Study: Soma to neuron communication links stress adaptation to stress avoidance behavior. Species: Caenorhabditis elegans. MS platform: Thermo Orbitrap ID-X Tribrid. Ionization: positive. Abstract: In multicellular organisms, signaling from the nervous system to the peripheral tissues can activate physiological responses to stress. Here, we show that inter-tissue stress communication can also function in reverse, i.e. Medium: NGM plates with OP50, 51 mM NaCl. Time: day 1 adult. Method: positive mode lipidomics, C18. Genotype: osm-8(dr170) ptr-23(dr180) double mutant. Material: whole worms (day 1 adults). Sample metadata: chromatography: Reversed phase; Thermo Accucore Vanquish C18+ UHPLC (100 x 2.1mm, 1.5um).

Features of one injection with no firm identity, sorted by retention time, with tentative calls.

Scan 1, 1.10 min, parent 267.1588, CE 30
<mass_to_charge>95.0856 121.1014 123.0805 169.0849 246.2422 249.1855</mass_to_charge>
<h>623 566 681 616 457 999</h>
<annotation>"C7H11+ (loss of C8H12O4)" "C9H13+ (loss of C6H10O4)" "C8H11O+ (loss of C7H12O3)" "C9H13O3+ (loss of C6H10O)" "" ""</annotation>
Ion formula probably C15H23O4+. (p = 0.77) The spectrum may be mixed.
Chance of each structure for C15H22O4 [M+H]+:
- CCC(C)(C)C(=O)OC1C2CC3C1OC(=O)C3(C)C2, p=0.16
- other, p=0.84

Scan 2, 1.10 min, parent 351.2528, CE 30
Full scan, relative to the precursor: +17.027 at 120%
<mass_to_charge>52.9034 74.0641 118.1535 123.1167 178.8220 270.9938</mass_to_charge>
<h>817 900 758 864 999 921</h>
Ion formula probably C21H35O4+. This scan alone may not settle the call. Some main peaks are unassigned, so the spectrum may be mixed.

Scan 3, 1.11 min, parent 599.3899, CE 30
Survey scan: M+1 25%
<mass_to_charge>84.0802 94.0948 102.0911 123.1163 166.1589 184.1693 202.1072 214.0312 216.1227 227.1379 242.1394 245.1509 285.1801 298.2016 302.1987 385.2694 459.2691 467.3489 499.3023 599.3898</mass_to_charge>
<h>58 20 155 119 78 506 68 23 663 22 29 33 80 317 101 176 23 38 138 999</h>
By mass alone: 166.1589 C11H20N+, 123.1163 C9H15+, 102.0911 C5H12NO+, 84.0802 C5H10N+.

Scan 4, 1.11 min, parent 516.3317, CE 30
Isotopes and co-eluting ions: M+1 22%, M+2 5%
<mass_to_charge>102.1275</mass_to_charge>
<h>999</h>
By mass alone: 102.1275 C6H16N+. Candidate ion formulas, none certain: C30H46NO6+ 0.88.

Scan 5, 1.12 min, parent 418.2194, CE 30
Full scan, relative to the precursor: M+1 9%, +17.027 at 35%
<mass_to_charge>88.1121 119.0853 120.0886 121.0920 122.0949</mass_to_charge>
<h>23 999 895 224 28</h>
By mass alone: 119.0853 C9H11+.

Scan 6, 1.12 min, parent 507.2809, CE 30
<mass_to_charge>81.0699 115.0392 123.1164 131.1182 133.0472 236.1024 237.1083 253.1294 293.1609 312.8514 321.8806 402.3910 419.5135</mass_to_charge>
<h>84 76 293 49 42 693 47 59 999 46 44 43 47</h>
By mass alone: 123.1164 C9H15+, 115.0392 C5H7O3+, 81.0699 C6H9+. Candidate ion formulas, none certain: C25H39N4O7+ 0.24.

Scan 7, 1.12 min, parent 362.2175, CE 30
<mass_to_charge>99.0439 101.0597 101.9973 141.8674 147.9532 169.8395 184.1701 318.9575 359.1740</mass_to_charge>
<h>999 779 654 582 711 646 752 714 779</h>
Composition C17H32NO7+; not identified further. This scan alone may not settle the call. Some main peaks are unassigned, so the spectrum may be mixed.

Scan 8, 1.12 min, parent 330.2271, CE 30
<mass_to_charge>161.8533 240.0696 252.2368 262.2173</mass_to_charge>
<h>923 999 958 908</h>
Ion formula probably C17H32NO5+. This scan alone may not settle the call. Some main peaks are unassigned, so the spectrum may be mixed.

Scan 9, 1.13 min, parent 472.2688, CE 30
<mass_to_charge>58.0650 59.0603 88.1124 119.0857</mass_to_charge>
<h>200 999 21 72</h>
By mass alone: 119.0857 C9H11+, 59.0603 C2H7N2+, 58.0650 C3H8N+.

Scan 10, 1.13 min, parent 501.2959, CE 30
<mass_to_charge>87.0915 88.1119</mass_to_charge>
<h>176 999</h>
By mass alone: 88.1119 C5H14N+, 87.0915 C4H11N2+. Candidate ion formulas, none certain: C28H41N2O6+ 0.48.

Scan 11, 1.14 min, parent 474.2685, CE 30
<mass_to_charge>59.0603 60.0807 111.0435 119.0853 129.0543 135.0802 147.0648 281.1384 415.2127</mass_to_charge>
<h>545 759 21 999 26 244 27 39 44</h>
By mass alone: 135.0802 C9H11O+, 119.0853 C9H11+, 60.0807 C3H10N+, 59.0603 C2H7N2+. Candidate ion formulas, none certain: C22H37N5NaO5+ 0.16. The spectrum may be mixed.

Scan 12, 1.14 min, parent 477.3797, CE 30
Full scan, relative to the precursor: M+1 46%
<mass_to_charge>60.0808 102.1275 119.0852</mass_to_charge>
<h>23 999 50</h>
Candidate ion formulas, none certain: C27H49N4O3+ 0.77. Top candidate: [M+H]+ of C27H48N4O3. Under C27H49N4O3+: fragment formulas: 119.0852 C9H11+, 102.1275 C6H16N+.

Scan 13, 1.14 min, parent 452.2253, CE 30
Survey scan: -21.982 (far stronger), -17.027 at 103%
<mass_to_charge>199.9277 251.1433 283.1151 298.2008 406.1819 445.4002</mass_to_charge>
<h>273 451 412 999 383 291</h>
<annotation>"" "C18H19O+" "C12H20NaO6+ (loss of C9H15NO2)" "C16H28NO4+ (loss of C5H7NaO4)" "C19H29NNaO7+ (loss of C2H6O)" ""</annotation>
Likely formula C21H35NO8 ([M+Na]+, ion C21H35NNaO8+). This scan alone may not settle the call. (p = 0.73).
Chance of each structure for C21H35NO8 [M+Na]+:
- COC(=O)CCC(=O)OCCN1C(C)(C)CC(OC(=O)CCC(=O)OC)CC1(C)C, p=0.37
- other, p=0.63

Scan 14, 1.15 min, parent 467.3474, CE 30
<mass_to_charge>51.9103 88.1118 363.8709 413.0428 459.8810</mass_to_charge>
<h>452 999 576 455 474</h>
Ion formula probably C26H47N2O5+. Another ion of the same compound would help confirm this. Some main peaks are unassigned, so the spectrum may be mixed.

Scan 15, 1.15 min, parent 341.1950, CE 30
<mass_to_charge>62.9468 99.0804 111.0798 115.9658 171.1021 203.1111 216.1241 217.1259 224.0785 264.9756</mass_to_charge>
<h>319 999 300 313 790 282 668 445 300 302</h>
Ion formula probably C18H29O6+. This scan alone may not settle the call. Some main peaks are unassigned, so the spectrum may be mixed. The spectrum may be mixed.

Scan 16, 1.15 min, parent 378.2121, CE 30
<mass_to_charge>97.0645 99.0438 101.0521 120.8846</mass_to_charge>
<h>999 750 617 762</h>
<annotation>"C6H9O+" "C5H7O2+" "" ""</annotation>
Likely formula C17H28O8 ([M+NH4]+, ion C17H32NO8+). This scan alone may not settle the call. (p = 0.86).
Chance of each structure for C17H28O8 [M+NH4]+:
- C(OCC(COCC1CO1)(COCC1CO1)COCC1CO1)C1CO1, p=0.34
- CCC(=O)OCC(COC(=O)CC)(COC(=O)CC)COC(=O)CC, p=0.05
- other, p=0.61

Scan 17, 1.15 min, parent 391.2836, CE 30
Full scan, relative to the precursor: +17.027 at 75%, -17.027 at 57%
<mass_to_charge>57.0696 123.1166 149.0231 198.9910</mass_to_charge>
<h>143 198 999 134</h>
<annotation>"C4H9+" "C9H15+" "C8H5O3+" ""</annotation>
Ion formula probably C24H39O4+. (p = 0.64)

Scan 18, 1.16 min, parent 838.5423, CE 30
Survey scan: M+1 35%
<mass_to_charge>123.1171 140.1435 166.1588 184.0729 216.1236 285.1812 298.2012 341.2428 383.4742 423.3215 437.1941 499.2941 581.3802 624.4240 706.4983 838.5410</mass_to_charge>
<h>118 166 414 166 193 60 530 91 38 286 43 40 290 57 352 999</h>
Neutral losses: C5H8O4 to 706.4983. By mass alone: 166.1588 C11H20N+, 140.1435 C9H18N+, 123.1171 C9H15+.

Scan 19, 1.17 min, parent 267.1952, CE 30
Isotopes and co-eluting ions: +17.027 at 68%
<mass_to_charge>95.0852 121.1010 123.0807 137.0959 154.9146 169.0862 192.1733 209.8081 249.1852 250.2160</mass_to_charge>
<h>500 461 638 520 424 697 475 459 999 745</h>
<annotation>"C7H11+ (loss of C9H16O3)" "C9H13+ (loss of C7H14O3)" "C8H11O+ (loss of C8H16O2)" "C9H13O+ (loss of C7H14O2)" "" "C9H13O3+ (loss of C7H14)" "" "" "C16H25O2+ (loss of H2O)" ""</annotation>
Ion formula probably C16H27O3+. (p = 0.87)
